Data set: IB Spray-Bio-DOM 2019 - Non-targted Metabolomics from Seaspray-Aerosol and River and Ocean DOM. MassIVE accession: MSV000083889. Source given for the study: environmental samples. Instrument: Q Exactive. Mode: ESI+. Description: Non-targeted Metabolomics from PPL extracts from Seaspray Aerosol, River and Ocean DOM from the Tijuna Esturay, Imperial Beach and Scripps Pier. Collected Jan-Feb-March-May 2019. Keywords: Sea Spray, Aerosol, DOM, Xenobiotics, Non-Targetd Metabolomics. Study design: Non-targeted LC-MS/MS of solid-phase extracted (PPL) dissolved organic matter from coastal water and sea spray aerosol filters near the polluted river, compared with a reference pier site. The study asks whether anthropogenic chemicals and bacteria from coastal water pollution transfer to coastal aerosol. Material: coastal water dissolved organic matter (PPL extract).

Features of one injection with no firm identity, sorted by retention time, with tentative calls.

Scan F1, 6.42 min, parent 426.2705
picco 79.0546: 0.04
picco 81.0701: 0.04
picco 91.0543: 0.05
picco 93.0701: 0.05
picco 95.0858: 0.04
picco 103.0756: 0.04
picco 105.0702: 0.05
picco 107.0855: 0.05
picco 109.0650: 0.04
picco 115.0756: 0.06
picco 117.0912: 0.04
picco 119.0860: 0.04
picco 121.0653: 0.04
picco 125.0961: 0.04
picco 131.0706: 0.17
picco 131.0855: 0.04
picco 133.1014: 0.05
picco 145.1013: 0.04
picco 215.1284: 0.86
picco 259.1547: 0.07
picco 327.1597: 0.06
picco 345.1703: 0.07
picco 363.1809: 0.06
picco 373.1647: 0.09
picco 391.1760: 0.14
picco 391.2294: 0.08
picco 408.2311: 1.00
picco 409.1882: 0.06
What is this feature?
Tentative composition C19H40NO9+. This scan alone may not settle the call.

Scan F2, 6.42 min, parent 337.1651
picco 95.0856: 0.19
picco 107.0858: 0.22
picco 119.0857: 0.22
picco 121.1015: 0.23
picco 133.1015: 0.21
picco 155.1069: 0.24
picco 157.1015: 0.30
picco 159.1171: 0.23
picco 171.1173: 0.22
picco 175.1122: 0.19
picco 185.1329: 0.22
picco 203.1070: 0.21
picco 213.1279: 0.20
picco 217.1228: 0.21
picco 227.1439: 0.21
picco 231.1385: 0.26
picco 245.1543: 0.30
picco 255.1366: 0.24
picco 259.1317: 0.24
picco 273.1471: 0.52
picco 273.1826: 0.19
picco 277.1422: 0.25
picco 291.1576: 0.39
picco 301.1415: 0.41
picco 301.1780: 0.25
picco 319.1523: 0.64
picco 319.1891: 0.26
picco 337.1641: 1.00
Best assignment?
C18H25O6+; most likely C18H24O6 as [M+H]+. No structure assigned. Confidence 0.96.
Peak assignments: 337.1641 C18H25O6+ precursor | 245.1543 C16H21O2+ | 231.1385 C15H19O2+ | 227.1439 C16H19O+ | 217.1228 C14H17O2+ | 213.1279 C15H17O+ | 203.1070 C13H15O2+ | 185.1329 C14H17+ | 175.1122 C12H15O+ | 171.1173 C13H15+ | 159.1171 C12H15+ | 157.1015 C12H13+ | 155.1069 C9H15O2+ | 133.1015 C10H13+ | 121.1015 C9H13+ | 119.0857 C9H11+ | 107.0858 C8H11+ | 95.0856 C7H11+

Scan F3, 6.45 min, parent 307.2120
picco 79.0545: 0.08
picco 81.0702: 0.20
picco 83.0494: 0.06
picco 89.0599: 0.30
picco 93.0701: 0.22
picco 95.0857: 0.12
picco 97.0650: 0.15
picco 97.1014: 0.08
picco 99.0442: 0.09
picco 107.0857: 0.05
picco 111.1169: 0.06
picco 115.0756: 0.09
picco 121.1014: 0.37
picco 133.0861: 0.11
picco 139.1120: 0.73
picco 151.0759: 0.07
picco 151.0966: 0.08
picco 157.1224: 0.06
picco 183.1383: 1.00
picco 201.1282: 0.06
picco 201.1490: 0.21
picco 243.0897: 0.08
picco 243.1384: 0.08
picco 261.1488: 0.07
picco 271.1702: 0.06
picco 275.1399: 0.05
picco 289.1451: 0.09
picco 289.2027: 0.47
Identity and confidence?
C15H31O6+; most likely C15H30O6 as [M+H]+. No structure assigned. Class: Fatty Acyls. Confidence 0.99.
Peak assignments: 201.1490 C11H21O3+ | 157.1224 C9H17O2+ | 151.0966 C6H15O4+ | 151.0759 C9H11O2+ | 139.1120 C9H15O+ | 133.0861 C6H13O3+ | 121.1014 C9H13+ | 115.0756 C6H11O2+ | 111.1169 C8H15+ | 107.0857 C8H11+ | 99.0442 C5H7O2+ | 97.1014 C7H13+ | 97.0650 C6H9O+ | 95.0857 C7H11+ | 93.0701 C7H9+ | 89.0599 C4H9O2+ | 83.0494 C5H7O+ | 81.0702 C6H9+ | 79.0545 C6H7+

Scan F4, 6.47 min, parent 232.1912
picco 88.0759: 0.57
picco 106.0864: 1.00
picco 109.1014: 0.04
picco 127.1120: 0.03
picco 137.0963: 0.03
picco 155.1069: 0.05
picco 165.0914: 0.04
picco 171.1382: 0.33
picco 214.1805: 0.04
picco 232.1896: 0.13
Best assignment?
Tentatively N,N-bis(2-hydroxyethyl)octanamide, CCCCCCCC(=O)N(CCO)CCO (C12H25NO3, [M+H]+). Class: Fatty Acyls. Confidence 0.61.
Peak assignments: 232.1896 C12H26NO3+ precursor | 214.1805 C12H24NO2+ | 171.1382 C10H19O2+ | 155.1069 C9H15O2+ | 106.0864 C4H12NO2+ | 88.0759 C4H10NO+
Candidates for C12H25NO3 [M+H]+, with the chance of each: N,N-bis(2-hydroxyethyl)octanamide, CCCCCCCC(=O)N(CCO)CCO: 0.61 | something else: 0.39

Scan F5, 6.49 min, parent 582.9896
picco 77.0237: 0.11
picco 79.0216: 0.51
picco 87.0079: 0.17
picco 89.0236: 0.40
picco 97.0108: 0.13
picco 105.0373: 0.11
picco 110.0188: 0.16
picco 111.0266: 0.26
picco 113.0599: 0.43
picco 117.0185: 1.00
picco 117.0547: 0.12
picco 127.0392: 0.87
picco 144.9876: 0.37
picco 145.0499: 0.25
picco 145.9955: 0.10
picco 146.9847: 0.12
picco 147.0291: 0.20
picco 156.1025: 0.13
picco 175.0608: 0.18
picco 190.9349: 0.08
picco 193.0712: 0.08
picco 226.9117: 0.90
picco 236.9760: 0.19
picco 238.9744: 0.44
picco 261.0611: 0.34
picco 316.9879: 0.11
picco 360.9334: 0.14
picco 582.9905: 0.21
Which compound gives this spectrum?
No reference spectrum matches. Formula: undetermined. Small ions: 156.1025 C8H14NO2+, 147.0291 C5H7O5+, 145.0499 C6H9O4+, 127.0392 C6H7O3+, 117.0547 C5H9O3+, 117.0185 C4H5O4+, 113.0599 C6H9O2+, 89.0236 C3H5O3+, 87.0079 C3H3O3+, 77.0237 C2H5O3+.

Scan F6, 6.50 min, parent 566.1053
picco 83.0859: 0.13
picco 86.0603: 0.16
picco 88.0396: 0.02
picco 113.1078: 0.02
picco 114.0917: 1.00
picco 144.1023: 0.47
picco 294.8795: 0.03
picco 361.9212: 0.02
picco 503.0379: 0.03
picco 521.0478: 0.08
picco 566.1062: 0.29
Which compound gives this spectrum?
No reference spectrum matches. Formula: undetermined. Small ions: 144.1023 C7H14NO2+, 114.0917 C6H12NO+, 86.0603 C4H8NO+, 83.0859 C6H11+.

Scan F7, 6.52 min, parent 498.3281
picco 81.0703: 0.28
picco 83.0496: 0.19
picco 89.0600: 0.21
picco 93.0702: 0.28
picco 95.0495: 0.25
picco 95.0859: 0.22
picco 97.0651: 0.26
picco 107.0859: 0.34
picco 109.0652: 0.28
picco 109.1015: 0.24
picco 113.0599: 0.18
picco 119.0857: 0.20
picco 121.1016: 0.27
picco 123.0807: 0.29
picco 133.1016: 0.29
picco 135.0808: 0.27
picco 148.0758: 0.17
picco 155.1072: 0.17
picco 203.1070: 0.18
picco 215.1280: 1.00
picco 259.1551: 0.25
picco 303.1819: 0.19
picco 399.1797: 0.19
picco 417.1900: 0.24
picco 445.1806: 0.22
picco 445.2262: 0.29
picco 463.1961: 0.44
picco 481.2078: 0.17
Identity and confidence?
C23H48NO10+; most likely C23H44O10 as [M+NH4]+. No structure assigned. This scan alone may not settle the call. Confidence 0.71.
Peak assignments: 259.1551 C13H23O5+ | 215.1280 C11H19O4+ | 203.1070 C13H15O2+ | 155.1072 C9H15O2+ | 135.0808 C9H11O+ | 133.1016 C10H13+ | 123.0807 C8H11O+ | 121.1016 C9H13+ | 119.0857 C9H11+ | 113.0599 C6H9O2+ | 109.1015 C8H13+ | 109.0652 C7H9O+ | 107.0859 C8H11+ | 97.0651 C6H9O+ | 95.0859 C7H11+ | 95.0495 C6H7O+ | 93.0702 C7H9+ | 89.0600 C4H9O2+ | 83.0496 C5H7O+ | 81.0703 C6H9+

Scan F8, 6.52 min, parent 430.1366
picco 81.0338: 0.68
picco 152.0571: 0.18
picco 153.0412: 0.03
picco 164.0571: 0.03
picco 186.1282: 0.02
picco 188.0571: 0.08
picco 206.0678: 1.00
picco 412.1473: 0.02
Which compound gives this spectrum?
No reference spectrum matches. Formula: undetermined. Small ions: 81.0338 C5H5O+.

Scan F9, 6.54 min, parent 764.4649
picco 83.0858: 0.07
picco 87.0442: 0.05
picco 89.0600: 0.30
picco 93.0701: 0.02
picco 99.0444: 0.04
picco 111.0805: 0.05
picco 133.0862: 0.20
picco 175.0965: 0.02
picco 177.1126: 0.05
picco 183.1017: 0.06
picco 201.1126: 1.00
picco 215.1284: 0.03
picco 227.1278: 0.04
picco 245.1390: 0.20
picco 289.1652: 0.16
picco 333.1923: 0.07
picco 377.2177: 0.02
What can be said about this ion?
C34H70NO17+; most likely C34H66O17 as [M+NH4]+. No structure assigned. Confidence 0.83.
Peak assignments: 333.1923 C16H29O7+ | 289.1652 C14H25O6+ | 245.1390 C12H21O5+ | 201.1126 C10H17O4+ | 183.1017 C10H15O3+ | 177.1126 C8H17O4+ | 133.0862 C6H13O3+ | 111.0805 C7H11O+ | 89.0600 C4H9O2+ | 87.0442 C4H7O2+ | 83.0858 C6H11+
Candidates for C34H66O17 [M+NH4]+, with the chance of each: O=C(O)CCCCCCC(=O)OCCOCCOCCOCCOCCOCCOCCOCCOCCOCCOCCOCCOCCO (in silico): 0.15 | something else: 0.85

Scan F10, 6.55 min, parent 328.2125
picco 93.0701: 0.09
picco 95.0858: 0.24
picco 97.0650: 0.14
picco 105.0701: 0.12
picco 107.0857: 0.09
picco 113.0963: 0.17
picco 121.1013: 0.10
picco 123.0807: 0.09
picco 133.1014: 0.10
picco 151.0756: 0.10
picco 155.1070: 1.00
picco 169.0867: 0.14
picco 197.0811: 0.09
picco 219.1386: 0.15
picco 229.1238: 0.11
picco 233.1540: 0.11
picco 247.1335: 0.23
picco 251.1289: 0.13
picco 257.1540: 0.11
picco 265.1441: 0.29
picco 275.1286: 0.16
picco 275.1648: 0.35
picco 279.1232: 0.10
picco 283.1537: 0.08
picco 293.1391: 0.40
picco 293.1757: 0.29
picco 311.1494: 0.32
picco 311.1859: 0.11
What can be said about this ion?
C17H30NO5+; most likely C17H26O5 as [M+NH4]+. No structure assigned. Confidence 0.78.
Peak assignments: 311.1859 C17H27O5+ | 293.1757 C17H25O4+ | 283.1537 C15H23O5+ | 275.1648 C17H23O3+ | 265.1441 C15H21O4+ | 257.1540 C17H21O2+ | 251.1289 C14H19O4+ | 247.1335 C15H19O3+ | 233.1540 C15H21O2+ | 219.1386 C14H19O2+ | 197.0811 C10H13O4+ | 169.0867 C9H13O3+ | 155.1070 C9H15O2+ | 151.0756 C9H11O2+ | 133.1014 C10H13+ | 123.0807 C8H11O+ | 121.1013 C9H13+ | 113.0963 C7H13O+ | 107.0857 C8H11+ | 105.0701 C8H9+ | 97.0650 C6H9O+ | 95.0858 C7H11+ | 93.0701 C7H9+

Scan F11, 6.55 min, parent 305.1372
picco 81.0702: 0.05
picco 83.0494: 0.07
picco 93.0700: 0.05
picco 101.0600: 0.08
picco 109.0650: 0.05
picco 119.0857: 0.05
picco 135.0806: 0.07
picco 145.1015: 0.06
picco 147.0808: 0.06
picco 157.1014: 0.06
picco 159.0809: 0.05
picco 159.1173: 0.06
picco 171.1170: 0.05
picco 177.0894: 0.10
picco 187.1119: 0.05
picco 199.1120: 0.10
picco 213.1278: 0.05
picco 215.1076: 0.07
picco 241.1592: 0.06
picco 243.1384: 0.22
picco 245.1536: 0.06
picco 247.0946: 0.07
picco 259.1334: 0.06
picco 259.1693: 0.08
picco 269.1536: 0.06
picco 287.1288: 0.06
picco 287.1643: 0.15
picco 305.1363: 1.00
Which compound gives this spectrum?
Tentative composition C15H22NaO5+. Confidence 0.59.
Peak assignments: 305.1363 C15H22NaO5+ precursor | 247.0946 C12H16NaO4+ | 215.1076 C14H15O2+ | 213.1278 C15H17O+ | 199.1120 C14H15O+ | 187.1119 C13H15O+ | 177.0894 C9H14NaO2+ | 171.1170 C13H15+ | 159.1173 C12H15+ | 159.0809 C11H11O+ | 157.1014 C12H13+ | 147.0808 C10H11O+ | 145.1015 C11H13+ | 135.0806 C9H11O+ | 119.0857 C9H11+ | 109.0650 C7H9O+ | 101.0600 C5H9O2+ | 93.0700 C7H9+ | 83.0494 C5H7O+ | 81.0702 C6H9+

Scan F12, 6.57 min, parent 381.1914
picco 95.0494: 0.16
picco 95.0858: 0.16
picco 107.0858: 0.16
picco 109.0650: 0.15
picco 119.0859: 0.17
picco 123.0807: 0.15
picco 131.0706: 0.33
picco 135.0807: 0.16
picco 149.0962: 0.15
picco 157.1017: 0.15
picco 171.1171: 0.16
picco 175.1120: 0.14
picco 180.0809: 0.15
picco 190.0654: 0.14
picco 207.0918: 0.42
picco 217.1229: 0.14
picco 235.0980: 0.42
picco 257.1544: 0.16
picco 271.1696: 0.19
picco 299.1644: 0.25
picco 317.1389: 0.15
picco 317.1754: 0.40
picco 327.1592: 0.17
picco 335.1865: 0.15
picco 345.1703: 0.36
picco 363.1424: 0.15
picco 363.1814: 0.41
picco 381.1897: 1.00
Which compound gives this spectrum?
C20H29O7+; most likely C20H28O7 as [M+H]+. No structure assigned. This scan alone may not settle the call. Confidence 0.87.
Peak assignments: 381.1897 C20H29O7+ precursor | 363.1814 C20H27O6+ | 345.1703 C20H25O5+ | 335.1865 C19H27O5+ | 327.1592 C20H23O4+ | 317.1754 C19H25O4+ | 317.1389 C18H21O5+ | 299.1644 C19H23O3+ | 271.1696 C18H23O2+ | 257.1544 C17H21O2+ | 217.1229 C14H17O2+ | 175.1120 C12H15O+ | 171.1171 C13H15+ | 157.1017 C12H13+ | 149.0962 C10H13O+ | 135.0807 C9H11O+ | 131.0706 C6H11O3+ | 123.0807 C8H11O+ | 119.0859 C9H11+ | 109.0650 C7H9O+ | 107.0858 C8H11+ | 95.0858 C7H11+ | 95.0494 C6H7O+

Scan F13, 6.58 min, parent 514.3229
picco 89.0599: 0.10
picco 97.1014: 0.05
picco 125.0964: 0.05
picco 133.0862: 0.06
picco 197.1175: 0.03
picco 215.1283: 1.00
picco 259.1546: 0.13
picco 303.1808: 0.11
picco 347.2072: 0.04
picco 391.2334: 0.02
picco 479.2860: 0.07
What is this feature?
C23H48NO11+; most likely C23H44O11 as [M+NH4]+. No structure assigned. Confidence 0.88.
Peak assignments: 479.2860 C23H43O10+ | 259.1546 C13H23O5+ | 215.1283 C11H19O4+ | 133.0862 C6H13O3+ | 125.0964 C8H13O+ | 97.1014 C7H13+ | 89.0599 C4H9O2+
Candidates for C23H44O11 [M+NH4]+, with the chance of each: O=C(O)CCCCCCCC(=O)OCCOCCOCCOCCOCCOCCOCCO (in silico): 0.15 | O=C(CCCCCCCC(=O)OCCOCCOCCOCCO)OCCOCCOCCO (in silico): 0.07 | something else: 0.78

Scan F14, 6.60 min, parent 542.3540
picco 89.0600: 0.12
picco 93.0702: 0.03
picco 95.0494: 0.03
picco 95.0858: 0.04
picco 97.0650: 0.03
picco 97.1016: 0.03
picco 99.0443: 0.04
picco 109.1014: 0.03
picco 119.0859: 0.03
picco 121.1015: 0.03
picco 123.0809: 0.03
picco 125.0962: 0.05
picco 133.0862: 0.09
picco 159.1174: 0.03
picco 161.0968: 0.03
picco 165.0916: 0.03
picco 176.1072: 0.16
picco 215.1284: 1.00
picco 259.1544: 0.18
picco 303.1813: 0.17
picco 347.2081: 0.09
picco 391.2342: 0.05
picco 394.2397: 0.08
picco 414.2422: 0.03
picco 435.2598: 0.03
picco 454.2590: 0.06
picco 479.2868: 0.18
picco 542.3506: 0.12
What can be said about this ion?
C25H52NO11+; most likely C25H48O11 as [M+NH4]+. No structure assigned. Confidence 0.83.
Peak assignments: 542.3506 C25H52NO11+ precursor | 479.2868 C23H43O10+ | 259.1544 C13H23O5+ | 215.1284 C11H19O4+ | 176.1072 C11H14NO+ | 133.0862 C6H13O3+ | 125.0962 C8H13O+ | 89.0600 C4H9O2+

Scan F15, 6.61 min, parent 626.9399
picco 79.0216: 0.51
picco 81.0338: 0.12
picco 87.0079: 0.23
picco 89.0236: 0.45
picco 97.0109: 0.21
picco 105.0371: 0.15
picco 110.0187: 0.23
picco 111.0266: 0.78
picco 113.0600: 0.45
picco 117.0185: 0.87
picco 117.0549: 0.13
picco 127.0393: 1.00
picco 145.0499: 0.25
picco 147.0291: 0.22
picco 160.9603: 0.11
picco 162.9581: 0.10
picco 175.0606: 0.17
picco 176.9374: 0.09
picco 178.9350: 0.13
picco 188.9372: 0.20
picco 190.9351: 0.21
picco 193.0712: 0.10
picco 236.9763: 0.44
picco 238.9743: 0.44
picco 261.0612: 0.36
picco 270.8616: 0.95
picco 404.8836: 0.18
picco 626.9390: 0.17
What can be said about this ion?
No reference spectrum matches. Formula: undetermined. Small ions: 147.0291 C5H7O5+, 145.0499 C6H9O4+, 127.0393 C6H7O3+, 117.0549 C5H9O3+, 117.0185 C4H5O4+, 113.0600 C6H9O2+, 89.0236 C3H5O3+, 87.0079 C3H3O3+, 81.0338 C5H5O+.
